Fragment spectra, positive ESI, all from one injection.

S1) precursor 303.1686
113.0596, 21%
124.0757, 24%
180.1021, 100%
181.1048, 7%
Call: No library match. Formula: undetermined. Small ions: 124.0757 C7H10NO+, 113.0596 C6H9O2+. RT = 5.7 min

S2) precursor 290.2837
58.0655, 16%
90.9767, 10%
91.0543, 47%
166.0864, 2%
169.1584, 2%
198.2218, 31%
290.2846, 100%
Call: Likely benzyl-dimethyl-undecylazanium, CCCCCCCCCCC[N+](C)(C)Cc1ccccc1 or a close isomer (C20H36N, [M]+). Confidence 0.72. RT = 5.7 min.
Possible structures for C20H36N [M]+ (probability): 72% benzyl-dimethyl-undecylazanium, CCCCCCCCCCC[N+](C)(C)Cc1ccccc1; 28% other
Fragment ions: 290.2846: C20H36N+ precursor; 198.2218: C13H28N+ loss of C7H8; 91.0543: C7H7+; 58.0655: C3H8N+

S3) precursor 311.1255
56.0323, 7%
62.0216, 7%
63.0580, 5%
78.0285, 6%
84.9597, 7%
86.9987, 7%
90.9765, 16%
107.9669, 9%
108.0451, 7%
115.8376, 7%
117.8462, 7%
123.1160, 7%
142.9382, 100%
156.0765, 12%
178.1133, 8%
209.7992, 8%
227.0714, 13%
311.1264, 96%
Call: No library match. Formula: undetermined. Small ions: 156.0765 C6H10N3O2+, 108.0451 C6H6NO+. RT = 5.7 min

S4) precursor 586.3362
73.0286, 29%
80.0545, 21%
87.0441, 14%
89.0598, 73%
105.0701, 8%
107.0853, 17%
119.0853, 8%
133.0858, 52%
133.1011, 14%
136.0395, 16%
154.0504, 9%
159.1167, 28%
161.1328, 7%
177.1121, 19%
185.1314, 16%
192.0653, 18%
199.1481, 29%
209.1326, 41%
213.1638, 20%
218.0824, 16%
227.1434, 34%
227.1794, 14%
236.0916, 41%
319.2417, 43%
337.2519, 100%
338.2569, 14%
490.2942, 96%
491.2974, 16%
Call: Tentative composition C33H48NO8+. Another ion of the same compound would help confirm this. Confidence 0.79. RT = 5.8 min.
Fragment ions: 490.2942: C31H40NO4+ loss of C2H8O4; 337.2519: C24H33O+; 319.2417: C24H31+; 236.0916: C12H14NO4+; 227.1794: C17H23+; 227.1434: C16H19O+; 213.1638: C16H21+; 209.1326: C16H17+; 199.1481: C15H19+; 192.0653: C10H10NO3+; 161.1328: C12H17+; 159.1167: C12H15+; 154.0504: C7H8NO3+; 136.0395: C7H6NO2+; 133.1011: C10H13+; 119.0853: C9H11+; 107.0853: C8H11+; 105.0701: C8H9+; 87.0441: C4H7O2+; 73.0286: C3H5O2+

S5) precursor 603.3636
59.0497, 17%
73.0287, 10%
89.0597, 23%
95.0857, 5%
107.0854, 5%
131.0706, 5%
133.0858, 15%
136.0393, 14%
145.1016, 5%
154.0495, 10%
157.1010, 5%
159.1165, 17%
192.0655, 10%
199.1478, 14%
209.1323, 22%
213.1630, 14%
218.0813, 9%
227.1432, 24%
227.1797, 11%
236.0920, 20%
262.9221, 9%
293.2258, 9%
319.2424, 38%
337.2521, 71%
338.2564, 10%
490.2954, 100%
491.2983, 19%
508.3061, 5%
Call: Tentative composition C33H51N2O8+. Confidence 0.80. RT = 5.8 min.
Possible structures for C33H50N2O8 [M+H]+ (probability): 21% CC(CCC(=O)NC(CO)C(O)c1ccc([N+](=O)[O-])cc1)C1CCC2C3C(O)CC4CC(O)CCC4(C)C3CC(O)C12C; 79% other
Fragment ions: 508.3061: C31H42NO5+ loss of C2H9NO3; 490.2954: C31H40NO4+; 337.2521: C24H33O+; 319.2424: C24H31+; 293.2258: C22H29+; 236.0920: C12H14NO4+; 227.1797: C17H23+; 227.1432: C16H19O+; 218.0813: C12H12NO3+; 213.1630: C16H21+; 209.1323: C16H17+; 199.1478: C15H19+; 192.0655: C10H10NO3+; 159.1165: C12H15+; 157.1010: C12H13+; 154.0495: C7H8NO3+; 145.1016: C11H13+; 136.0393: C7H6NO2+; 131.0706: C6H11O3+; 107.0854: C8H11+; 95.0857: C7H11+; 73.0287: C3H5O2+; 59.0497: C3H7O+

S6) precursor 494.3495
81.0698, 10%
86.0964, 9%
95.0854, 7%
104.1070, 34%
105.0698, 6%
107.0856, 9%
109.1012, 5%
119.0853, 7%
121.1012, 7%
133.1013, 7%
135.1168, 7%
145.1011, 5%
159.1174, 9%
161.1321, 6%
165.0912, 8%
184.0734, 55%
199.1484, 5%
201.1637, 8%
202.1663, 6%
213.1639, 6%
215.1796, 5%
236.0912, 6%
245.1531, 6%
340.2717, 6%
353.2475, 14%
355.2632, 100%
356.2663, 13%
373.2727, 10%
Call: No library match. Formula: undetermined. Small ions: 161.1321 C12H17+, 159.1174 C12H15+, 145.1011 C11H13+, 135.1168 C10H15+, 133.1013 C10H13+, 121.1012 C9H13+, 119.0853 C9H11+, 109.1012 C8H13+, 107.0856 C8H11+, 105.0698 C8H9+, 104.1070 C5H14NO+, 95.0854 C7H11+, 86.0964 C5H12N+, 81.0698 C6H9+. Often a marker: 104.1070 (choline); isomers are possible. RT = 5.9 min

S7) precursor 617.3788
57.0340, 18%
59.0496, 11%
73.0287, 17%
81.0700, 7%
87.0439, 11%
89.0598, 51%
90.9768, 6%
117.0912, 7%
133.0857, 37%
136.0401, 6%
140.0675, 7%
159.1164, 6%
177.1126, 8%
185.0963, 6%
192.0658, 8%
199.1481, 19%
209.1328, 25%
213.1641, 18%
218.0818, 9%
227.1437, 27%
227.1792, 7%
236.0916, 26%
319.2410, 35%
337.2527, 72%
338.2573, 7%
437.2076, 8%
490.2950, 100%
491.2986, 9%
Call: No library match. Ranked ion formulas (unconfirmed): C34H53N2O8+ (score 0.41, explains 94%). Small ions: 159.1164 C12H15+, 117.0912 C6H13O2+, 89.0598 C4H9O2+, 87.0439 C4H7O2+, 81.0700 C6H9+, 73.0287 C3H5O2+, 59.0496 C3H7O+, 57.0340 C3H5O+. Often a marker: 89.0598 (polyethylene glycol unit); isomers are possible. RT = 6.1 min

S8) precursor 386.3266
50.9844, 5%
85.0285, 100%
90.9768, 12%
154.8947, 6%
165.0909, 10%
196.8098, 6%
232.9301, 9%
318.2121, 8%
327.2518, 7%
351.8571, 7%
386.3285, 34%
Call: Tentative composition C22H44NO4+. Confidence 0.85. RT = 6.1 min.
Fragment ions: 386.3285: C22H44NO4+ precursor; 327.2518: C19H35O4+ loss of C3H9N; 165.0909: C10H13O2+; 85.0285: C4H5O2+

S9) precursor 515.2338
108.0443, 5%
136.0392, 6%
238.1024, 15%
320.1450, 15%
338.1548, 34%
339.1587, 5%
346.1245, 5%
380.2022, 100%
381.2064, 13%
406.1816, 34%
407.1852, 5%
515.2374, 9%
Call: Ion C31H32FN2O4+, likely [M+H]+ of C31H31FN2O4; structure open. Confidence 0.85. RT = 6.1 min.
Possible structures for C31H31FN2O4 [M+H]+ (probability): 16% CC(C)c1c(C(=O)Nc2ccc(O)cc2)c(-c2ccccc2)c(-c2ccc(F)cc2)n1CCCCC(=O)O (in silico); 84% other
Fragment ions: 515.2374: C31H32FN2O4+ precursor; 346.1245: C22H17FNO2+; 320.1450: C21H19FNO+; 238.1024: C16H13FN+; 136.0392: C7H6NO2+; 108.0443: C6H6NO+

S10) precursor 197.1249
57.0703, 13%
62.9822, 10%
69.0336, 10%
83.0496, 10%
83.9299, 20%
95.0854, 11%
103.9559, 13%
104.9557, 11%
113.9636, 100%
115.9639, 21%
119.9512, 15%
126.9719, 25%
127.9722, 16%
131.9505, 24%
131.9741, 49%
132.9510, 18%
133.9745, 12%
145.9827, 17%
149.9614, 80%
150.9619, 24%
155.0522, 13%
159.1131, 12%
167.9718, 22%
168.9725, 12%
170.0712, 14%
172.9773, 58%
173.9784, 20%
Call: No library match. Formula: undetermined. Small ions: 159.1131 C7H15N2O2+, 57.0703 C4H9+. RT = 6.1 min

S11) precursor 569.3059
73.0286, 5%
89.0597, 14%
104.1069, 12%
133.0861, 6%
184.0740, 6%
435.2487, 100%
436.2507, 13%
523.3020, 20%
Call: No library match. Formula: undetermined. Neutral losses: CH2O2 to 523.3020. Small ions: 133.0861 C6H13O3+, 104.1069 C5H14NO+, 89.0597 C4H9O2+. RT = 6.2 min

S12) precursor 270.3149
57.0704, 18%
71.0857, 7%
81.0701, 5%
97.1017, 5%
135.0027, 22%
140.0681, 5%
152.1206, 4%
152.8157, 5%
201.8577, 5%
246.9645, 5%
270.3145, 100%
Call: Tentative composition C18H40N+. RT = 6.3 min

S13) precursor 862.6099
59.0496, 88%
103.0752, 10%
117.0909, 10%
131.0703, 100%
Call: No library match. Formula: undetermined. Small ions: 131.0703 C6H11O3+, 117.0909 C6H13O2+, 103.0752 C5H11O2+, 59.0496 C3H7O+. RT = 6.3 min

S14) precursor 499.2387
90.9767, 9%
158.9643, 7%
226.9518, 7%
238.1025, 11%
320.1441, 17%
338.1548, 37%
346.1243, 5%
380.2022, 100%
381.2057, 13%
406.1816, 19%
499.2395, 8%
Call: [M+H]+ of C31H31FN2O3, probably CC(C)c1c(C(=O)Nc2ccccc2)c(-c2ccccc2)c(-c2ccc(F)cc2)n1CCCCC(=O)O. Confidence 0.75. RT = 6.3 min.
Possible structures for C31H31FN2O3 [M+H]+ (probability): 75% CC(C)c1c(C(=O)Nc2ccccc2)c(-c2ccccc2)c(-c2ccc(F)cc2)n1CCCCC(=O)O; 25% other
Fragment ions: 499.2395: C31H32FN2O3+ precursor; 346.1243: C22H17FNO2+; 238.1025: C16H13FN+

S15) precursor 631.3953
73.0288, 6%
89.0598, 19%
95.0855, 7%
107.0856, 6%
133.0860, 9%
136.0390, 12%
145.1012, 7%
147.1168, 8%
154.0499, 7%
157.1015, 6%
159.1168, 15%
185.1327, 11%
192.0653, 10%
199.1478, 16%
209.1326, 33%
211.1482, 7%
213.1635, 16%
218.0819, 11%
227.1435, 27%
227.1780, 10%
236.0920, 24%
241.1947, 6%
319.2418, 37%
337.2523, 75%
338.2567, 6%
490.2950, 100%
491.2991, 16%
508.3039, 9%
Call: Tentative composition C35H55N2O8+. Confidence 0.55. RT = 6.3 min.
Fragment ions: 337.2523: C24H33O+; 319.2418: C24H31+; 241.1947: C18H25+; 236.0920: C12H14NO4+; 227.1435: C16H19O+; 218.0819: C12H12NO3+; 213.1635: C16H21+; 211.1482: C16H19+; 209.1326: C16H17+; 199.1478: C15H19+; 192.0653: C10H10NO3+; 185.1327: C14H17+; 159.1168: C12H15+; 157.1015: C12H13+; 154.0499: C7H8NO3+; 147.1168: C11H15+; 145.1012: C11H13+; 136.0390: C7H6NO2+; 107.0856: C8H11+; 95.0855: C7H11+; 73.0288: C3H5O2+

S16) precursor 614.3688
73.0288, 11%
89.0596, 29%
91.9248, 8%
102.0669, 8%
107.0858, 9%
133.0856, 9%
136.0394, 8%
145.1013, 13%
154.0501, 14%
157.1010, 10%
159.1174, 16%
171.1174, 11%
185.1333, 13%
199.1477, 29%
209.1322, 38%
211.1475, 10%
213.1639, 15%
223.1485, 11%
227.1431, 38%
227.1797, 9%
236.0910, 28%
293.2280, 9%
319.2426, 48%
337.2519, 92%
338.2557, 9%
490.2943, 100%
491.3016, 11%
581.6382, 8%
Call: Tentative composition C35H52NO8+. Confidence 0.56. RT = 6.3 min.
Possible structures for C35H51NO8 [M+H]+ (probability): 22% CC(CCC(=O)NC(CC(=O)OCc1ccccc1)C(=O)O)C1CCC2C3C(O)CC4CC(O)CCC4(C)C3CC(O)C12C; 78% other
Fragment ions: 491.3016: C28H43O7+; 490.2943: C28H42O7+•; 337.2519: C24H33O+; 319.2426: C24H31+; 236.0910: C12H14NO4+; 227.1797: C17H23+; 227.1431: C16H19O+; 223.1485: C17H19+; 213.1639: C16H21+; 211.1475: C16H19+; 209.1322: C16H17+; 199.1477: C15H19+; 185.1333: C14H17+; 171.1174: C13H15+; 159.1174: C12H15+; 157.1010: C12H13+; 154.0501: C7H8NO3+; 145.1013: C11H13+; 136.0394: C7H6NO2+; 107.0858: C8H11+; 73.0288: C3H5O2+

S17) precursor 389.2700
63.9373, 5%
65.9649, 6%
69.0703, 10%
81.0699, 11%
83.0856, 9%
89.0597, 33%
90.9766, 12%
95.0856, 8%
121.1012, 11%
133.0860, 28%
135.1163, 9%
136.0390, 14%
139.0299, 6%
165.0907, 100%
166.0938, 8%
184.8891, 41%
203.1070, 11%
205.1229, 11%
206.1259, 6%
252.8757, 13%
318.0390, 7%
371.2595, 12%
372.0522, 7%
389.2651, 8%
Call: Tentative composition C24H37O4+. A better scan would help confirm this. Confidence 0.68. RT = 6.4 min.
Fragment ions: 389.2651: C24H37O4+ precursor; 371.2595: C24H35O3+ loss of H2O; 205.1229: C13H17O2+; 203.1070: C13H15O2+; 165.0907: C10H13O2+; 135.1163: C10H15+; 121.1012: C9H13+; 95.0856: C7H11+; 83.0856: C6H11+; 81.0699: C6H9+; 69.0703: C5H9+

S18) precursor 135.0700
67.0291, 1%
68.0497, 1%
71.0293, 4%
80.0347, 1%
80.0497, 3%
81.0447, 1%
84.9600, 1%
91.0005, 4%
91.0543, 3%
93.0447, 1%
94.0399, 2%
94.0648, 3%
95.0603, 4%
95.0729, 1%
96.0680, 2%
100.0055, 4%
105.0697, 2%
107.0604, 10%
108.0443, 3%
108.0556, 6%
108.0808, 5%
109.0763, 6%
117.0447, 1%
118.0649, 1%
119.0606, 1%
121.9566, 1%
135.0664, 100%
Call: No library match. Formula: undetermined. Small ions: 80.0497 C5H6N+, 68.0497 C4H6N+. RT = 6.4 min

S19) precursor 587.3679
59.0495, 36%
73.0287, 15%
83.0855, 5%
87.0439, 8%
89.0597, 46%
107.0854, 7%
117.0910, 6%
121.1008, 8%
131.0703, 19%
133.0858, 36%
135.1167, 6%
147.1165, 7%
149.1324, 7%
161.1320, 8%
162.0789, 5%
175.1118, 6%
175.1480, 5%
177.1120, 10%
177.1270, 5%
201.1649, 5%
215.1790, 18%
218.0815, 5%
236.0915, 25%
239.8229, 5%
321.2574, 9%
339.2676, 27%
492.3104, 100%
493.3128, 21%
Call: Tentative composition C33H51N2O7+. Another ion of the same compound would help confirm this. Confidence 0.67. RT = 6.6 min.
Fragment ions: 492.3104: C31H42NO4+ loss of C2H9NO3; 339.2676: C24H35O+; 321.2574: C24H33+; 236.0915: C12H14NO4+; 218.0815: C12H12NO3+; 215.1790: C16H23+; 177.1270: C12H17O+; 175.1480: C13H19+; 175.1118: C12H15O+; 161.1320: C12H17+; 149.1324: C11H17+; 147.1165: C11H15+; 135.1167: C10H15+; 131.0703: C6H11O3+; 121.1008: C9H13+; 117.0910: C6H13O2+; 107.0854: C8H11+; 87.0439: C4H7O2+; 83.0855: C6H11+; 73.0287: C3H5O2+; 59.0495: C3H7O+

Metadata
Source: Homo sapiens
Acquired on: Q Exactive
Preparation in this study: Stool (about 30 mg) extracted; C18 reversed-phase LC-MS/MS, positive mode, Q Exactive; 5 µL injection.
Clinical group: inflammatory bowel disease
Method: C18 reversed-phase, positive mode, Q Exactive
Material: feces
Dataset: SEED - Hyperbaric
Tags: stool
Repository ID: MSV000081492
